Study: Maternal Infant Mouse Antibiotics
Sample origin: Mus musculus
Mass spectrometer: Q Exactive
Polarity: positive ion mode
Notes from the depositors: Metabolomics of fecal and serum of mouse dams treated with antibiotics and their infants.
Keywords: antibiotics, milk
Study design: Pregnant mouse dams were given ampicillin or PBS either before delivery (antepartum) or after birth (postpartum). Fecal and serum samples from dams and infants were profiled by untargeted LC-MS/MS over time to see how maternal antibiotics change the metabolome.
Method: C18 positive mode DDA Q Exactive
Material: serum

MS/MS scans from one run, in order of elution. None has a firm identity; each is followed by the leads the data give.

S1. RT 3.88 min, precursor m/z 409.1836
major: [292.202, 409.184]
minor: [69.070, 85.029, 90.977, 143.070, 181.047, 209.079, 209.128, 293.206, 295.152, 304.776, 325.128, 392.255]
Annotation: C19H30NaO8+; most likely C19H30O8 as [M+Na]+. No structure assigned. This ion alone may not settle the call.
Fragment ions: 85.029 C4H5O2+; 181.047 C7H10NaO4+; 295.152 C14H24NaO5+; 409.184 precursor

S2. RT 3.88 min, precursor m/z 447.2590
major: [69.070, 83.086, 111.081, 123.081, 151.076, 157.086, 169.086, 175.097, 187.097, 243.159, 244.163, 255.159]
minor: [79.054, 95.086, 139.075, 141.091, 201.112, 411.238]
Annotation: C22H39O9+; most likely C22H38O9 as [M+H]+. No structure assigned. A better scan would help confirm this.
Fragment ions: 69.070 C5H9+; 79.054 C6H7+; 83.086 C6H11+; 95.086 C7H11+; 111.081 C7H11O+; 123.081 C8H11O+; 139.075 C8H11O2+; 141.091 C8H13O2+; 151.076 C9H11O2+; 157.086 C8H13O3+; 169.086 C9H13O3+; 175.097 C8H15O4+; 187.097 C9H15O4+; 201.112 C10H17O4+; 243.159 C13H23O4+; 255.159 C14H23O4+; 411.238 C22H35O7+

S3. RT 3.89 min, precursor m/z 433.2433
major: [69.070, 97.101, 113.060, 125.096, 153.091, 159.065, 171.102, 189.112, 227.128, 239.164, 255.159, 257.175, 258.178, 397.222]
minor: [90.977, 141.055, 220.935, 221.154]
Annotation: C21H37O9+; most likely C21H36O9 as [M+H]+. No structure assigned.
Fragment ions: 69.070 C5H9+; 97.101 C7H13+; 113.060 C6H9O2+; 125.096 C8H13O+; 141.055 C7H9O3+; 153.091 C9H13O2+; 159.065 C7H11O4+; 171.102 C9H15O3+; 189.112 C9H17O4+; 221.154 C14H21O2+; 227.128 C12H19O4+; 239.164 C14H23O3+; 255.159 C14H23O4+; 257.175 C14H25O4+; 397.222 C21H33O7+

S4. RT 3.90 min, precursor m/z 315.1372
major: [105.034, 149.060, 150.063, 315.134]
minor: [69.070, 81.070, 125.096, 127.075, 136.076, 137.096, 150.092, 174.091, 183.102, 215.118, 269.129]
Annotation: Tentative formulas, best first: C14H23N2O4S+, score 0.84. If right, neutral C14H22N2O4S, [M+H]+. Under C14H23N2O4S+: peaks explained: 149.060 C9H9O2+, 105.034 C7H5O+.

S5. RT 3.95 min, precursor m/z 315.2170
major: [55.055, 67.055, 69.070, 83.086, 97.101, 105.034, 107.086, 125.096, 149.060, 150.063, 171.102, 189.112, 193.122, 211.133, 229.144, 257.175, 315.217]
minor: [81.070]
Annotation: Best ion formula, uncertain: C17H31O5+.
Fragment ions: 55.055 C4H7+; 67.055 C5H7+; 69.070 C5H9+; 81.070 C6H9+; 83.086 C6H11+; 97.101 C7H13+; 105.034 C7H5O+; 107.086 C8H11+; 125.096 C8H13O+; 149.060 C9H9O2+; 171.102 C9H15O3+; 189.112 C9H17O4+; 211.133 C12H19O3+; 229.144 C12H21O4+; 257.175 C14H25O4+; 315.217 precursor

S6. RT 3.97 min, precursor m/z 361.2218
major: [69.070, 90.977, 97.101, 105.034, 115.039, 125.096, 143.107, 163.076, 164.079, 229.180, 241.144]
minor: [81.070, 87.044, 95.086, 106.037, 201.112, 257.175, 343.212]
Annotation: Mass differences fit C5H8O4 to 229.180. Tentative formulas, best first: C18H33O7+, score 0.83. If right, neutral C18H32O7, [M+H]+. Under C18H33O7+: assigned ions: 343.212 C18H31O6+, 257.175 C14H25O4+, 241.144 C13H21O4+, 229.180 C13H25O3+, 201.112 C10H17O4+, 163.076 C10H11O2+, 143.107 C8H15O2+, 125.096 C8H13O+, 115.039 C5H7O3+, 105.034 C7H5O+, 97.101 C7H13+, 95.086 C7H11+, 87.044 C4H7O2+, 81.070 C6H9+, 69.070 C5H9+.

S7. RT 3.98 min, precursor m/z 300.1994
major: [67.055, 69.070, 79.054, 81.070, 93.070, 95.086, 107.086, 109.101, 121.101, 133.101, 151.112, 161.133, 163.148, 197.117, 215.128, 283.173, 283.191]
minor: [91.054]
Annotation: The ion is C16H30NO2S+. A better scan would help confirm this.
Fragment ions: 67.055 C5H7+; 69.070 C5H9+; 79.054 C6H7+; 81.070 C6H9+; 91.054 C7H7+; 93.070 C7H9+; 95.086 C7H11+; 107.086 C8H11+; 109.101 C8H13+; 121.101 C9H13+; 133.101 C10H13+; 151.112 C10H15O+; 161.133 C12H17+; 163.148 C12H19+; 283.173 C16H27O2S+

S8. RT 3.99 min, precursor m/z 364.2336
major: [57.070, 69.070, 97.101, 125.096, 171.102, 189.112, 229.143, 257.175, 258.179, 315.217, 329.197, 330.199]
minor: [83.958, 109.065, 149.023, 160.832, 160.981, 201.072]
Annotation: Best ion formula, uncertain: C17H34NO7+. This ion alone may not settle the call.
Fragment ions: 57.070 C4H9+; 69.070 C5H9+; 97.101 C7H13+; 109.065 C7H9O+; 125.096 C8H13O+; 149.023 C8H5O3+; 171.102 C9H15O3+; 189.112 C9H17O4+; 229.143 C12H21O4+; 257.175 C14H25O4+; 329.197 C17H29O6+

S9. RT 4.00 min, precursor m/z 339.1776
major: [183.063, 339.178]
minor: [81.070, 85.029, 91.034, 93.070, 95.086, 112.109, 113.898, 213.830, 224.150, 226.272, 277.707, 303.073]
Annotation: Low-mass fragments fit 95.086 C7H11+, 93.070 C7H9+, 85.029 C4H5O2+, 81.070 C6H9+.

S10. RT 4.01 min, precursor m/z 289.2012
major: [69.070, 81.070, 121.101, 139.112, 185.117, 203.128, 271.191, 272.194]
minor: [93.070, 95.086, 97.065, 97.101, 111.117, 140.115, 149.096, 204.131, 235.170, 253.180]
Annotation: [M+H]+ of C15H28O5; best candidate, uncertain: neopentyl glycol sebacate, CC(C)(CO)COC(=O)CCCCCCCCC(=O)O.
Fragment ions: 69.070 C5H9+; 81.070 C6H9+; 93.070 C7H9+; 95.086 C7H11+; 97.065 C6H9O+; 97.101 C7H13+; 111.117 C8H15+; 121.101 C9H13+; 139.112 C9H15O+; 149.096 C10H13O+; 185.117 C10H17O3+; 203.128 C10H19O4+; 235.170 C15H23O2+; 253.180 C15H25O3+; 271.191 C15H27O4+
Possible structures for C15H28O5 [M+H]+ (probability): neopentyl glycol sebacate, CC(C)(CO)COC(=O)CCCCCCCCC(=O)O (0.51); 10-(5-hydroxypentoxy)-10-oxodecanoic acid, O=C(O)CCCCCCCCC(=O)OCCCCCO (0.04); 10-(4-hydroxypentoxy)-10-oxodecanoic acid, CC(O)CCCOC(=O)CCCCCCCCC(=O)O (0.04); not listed (0.41)

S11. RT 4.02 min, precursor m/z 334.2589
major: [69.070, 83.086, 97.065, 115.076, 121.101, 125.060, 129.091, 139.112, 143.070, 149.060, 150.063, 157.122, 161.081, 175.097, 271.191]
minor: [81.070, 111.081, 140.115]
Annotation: Best ion formula, uncertain: C17H36NO5+.
Fragment ions: 69.070 C5H9+; 81.070 C6H9+; 83.086 C6H11+; 97.065 C6H9O+; 111.081 C7H11O+; 115.076 C6H11O2+; 121.101 C9H13+; 125.060 C7H9O2+; 129.091 C7H13O2+; 139.112 C9H15O+; 143.070 C7H11O3+; 149.060 C9H9O2+; 157.122 C9H17O2+; 161.081 C7H13O4+; 175.097 C8H15O4+; 271.191 C15H27O4+
Possible structures for C17H32O5 [M+NH4]+ (probability): 7-(10-hydroxydecoxy)-7-oxoheptanoic acid, O=C(O)CCCCCC(=O)OCCCCCCCCCCO (0.21); methyl 2-methoxycarbonyloxytetradecanoate, CCCCCCCCCCCCC(OC(=O)OC)C(=O)OC (0.03); not listed (0.76)

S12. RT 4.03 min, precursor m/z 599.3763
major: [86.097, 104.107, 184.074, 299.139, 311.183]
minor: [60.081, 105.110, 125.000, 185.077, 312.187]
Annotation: Low-mass fragments fit 104.107 C5H14NO+, 86.097 C5H12N+, 60.081 C3H10N+.

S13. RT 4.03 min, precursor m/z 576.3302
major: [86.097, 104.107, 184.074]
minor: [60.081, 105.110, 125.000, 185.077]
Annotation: C28H51NO9P+; most likely C28H50NO9P as [M+H]+. No structure assigned.
Fragment ions: 60.081 C3H10N+; 86.097 C5H12N+; 104.107 C5H14NO+; 125.000 C2H6O4P+; 184.074 C5H15NO4P+

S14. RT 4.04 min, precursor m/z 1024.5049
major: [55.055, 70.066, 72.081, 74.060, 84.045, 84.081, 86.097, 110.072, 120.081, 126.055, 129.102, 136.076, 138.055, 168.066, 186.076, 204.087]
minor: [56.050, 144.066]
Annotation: Low-mass fragments fit 168.066 C8H10NO3+, 144.066 C6H10NO3+, 138.055 C7H8NO2+, 136.076 C8H10NO+, 129.102 C6H13N2O+, 126.055 C6H8NO2+, 120.081 C8H10N+, 110.072 C5H8N3+, 86.097 C5H12N+, 84.081 C5H10N+, 84.045 C4H6NO+, 74.060 C3H8NO+, 72.081 C4H10N+, 70.066 C4H8N+, 56.050 C3H6N+, 55.055 C4H7+.

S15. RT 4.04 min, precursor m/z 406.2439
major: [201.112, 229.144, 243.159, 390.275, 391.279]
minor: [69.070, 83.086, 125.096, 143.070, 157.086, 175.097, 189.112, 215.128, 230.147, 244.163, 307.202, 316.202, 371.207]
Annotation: C19H36NO8+; most likely C19H32O8 as [M+NH4]+. No structure assigned. Much of the strong signal is not assigned to this ion.
